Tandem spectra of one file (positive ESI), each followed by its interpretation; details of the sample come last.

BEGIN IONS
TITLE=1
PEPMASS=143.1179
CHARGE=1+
124.0758 9
120.9809 9
113.0346 18
102.9703 16
86.0965 100 C5H12N+ (C2H3NO lost)
84.9598 69
79.0181 11
75.0555 11 C2H7N2O+ (C5H8 lost)
74.0603 8 C3H8NO+ (C4H7N lost)
69.0702 10 C5H9+ (C2H6N2O lost)
END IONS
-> Ion formula probably C7H15N2O+. Retention time: 0.6 min.

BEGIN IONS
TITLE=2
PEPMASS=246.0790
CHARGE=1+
246.0787 35 C10H16NO4S+ precursor
212.0915 10 C10H14NO4+ (H2S lost)
166.1227 100 C10H16NO+ (SO3 lost)
166.0863 10 C9H12NO2+ (CH4O2S lost)
159.1128 8
143.1179 13
128.0705 14 C6H10NO2+
121.0647 91 C8H9O+
86.0965 26 C5H12N+
72.0810 22 C4H10N+
END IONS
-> Ion formula probably C10H16NO4S+. Retention time: 0.4 min.
Possible structures for C10H15NO4S [M+H]+ (probability): CN(C)CCc1ccc(OS(=O)(=O)O)cc1 (in silico): 13% | none of these: 87%

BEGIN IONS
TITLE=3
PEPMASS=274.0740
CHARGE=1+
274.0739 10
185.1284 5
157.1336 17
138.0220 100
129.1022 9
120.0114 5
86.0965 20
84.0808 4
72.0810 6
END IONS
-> Fragments with one fitting formula: 86.0965 C5H12N+, 72.0810 C4H10N+. Candidate ion formulas, none certain: C11H16NO5S+, score 0.16. Retention time: 0.6 min.

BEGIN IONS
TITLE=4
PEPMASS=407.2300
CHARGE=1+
407.2302 51 C20H31N4O5+ precursor
310.1756 49 C15H24N3O4+ (C5H7NO lost)
213.1235 100 C10H17N2O3+
195.1128 29 C10H15N2O2+
126.0550 55 C6H8NO2+
116.0707 24 C5H10NO2+
98.0601 47 C5H8NO+
86.0965 49 C5H12N+
72.0812 19 C4H10N+
70.0654 94 C4H8N+
END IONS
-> Ion C20H31N4O5+, likely [M+H]+ of C20H30N4O5; structure open. Retention time: 0.5 min.
Possible structures for C20H30N4O5 [M+H]+ (probability): O=C(O)C1CCCN1C(=O)C1CCCN1C(=O)C1CCCN1C(=O)C1CCCN1 (in silico): 22% | none of these: 78%

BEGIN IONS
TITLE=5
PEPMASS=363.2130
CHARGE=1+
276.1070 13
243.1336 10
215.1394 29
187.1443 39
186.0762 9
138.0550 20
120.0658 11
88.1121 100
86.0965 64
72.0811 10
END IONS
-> Fragments with one fitting formula: 138.0550 C7H8NO2+, 120.0658 C4H10NO3+, 88.1121 C5H14N+, 86.0965 C5H12N+, 72.0811 C4H10N+. Candidate ion formulas, none certain: C16H31N2O7+, score 0.14. Retention time: 0.5 min.

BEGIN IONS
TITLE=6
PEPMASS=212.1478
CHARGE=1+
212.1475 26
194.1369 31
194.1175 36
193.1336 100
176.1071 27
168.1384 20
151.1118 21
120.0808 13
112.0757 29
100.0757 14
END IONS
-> Ion C11H19N2O2+, likely [M+H]+ of C11H18N2O2; structure open. What was isolated is the M+1 isotope of that ion. Retention time: 0.5 min.

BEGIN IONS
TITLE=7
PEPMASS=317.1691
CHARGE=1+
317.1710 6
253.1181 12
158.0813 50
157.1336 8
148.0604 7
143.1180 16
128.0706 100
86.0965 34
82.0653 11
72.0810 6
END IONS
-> Fragments with one fitting formula: 158.0813 C7H12NO3+, 157.1336 C8H17N2O+, 143.1180 C7H15N2O+, 128.0706 C6H10NO2+, 86.0965 C5H12N+, 82.0653 C5H8N+, 72.0810 C4H10N+. Candidate ion formulas, none certain: C14H25N2O6+, score 0.18. Retention time: 0.5 min.

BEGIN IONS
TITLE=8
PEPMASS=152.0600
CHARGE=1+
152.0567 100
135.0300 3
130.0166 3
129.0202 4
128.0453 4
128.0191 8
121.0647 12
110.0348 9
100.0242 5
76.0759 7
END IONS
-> Fragments with one fitting formula: 76.0759 C3H10NO+. Retention time: 0.3 min.

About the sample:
Source given for the study: environmental samples
MS platform: Q Exactive
Preparation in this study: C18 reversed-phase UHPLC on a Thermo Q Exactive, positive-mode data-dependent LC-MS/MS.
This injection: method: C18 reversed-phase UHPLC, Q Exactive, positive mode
Dataset: EMP 500 Metabolomics
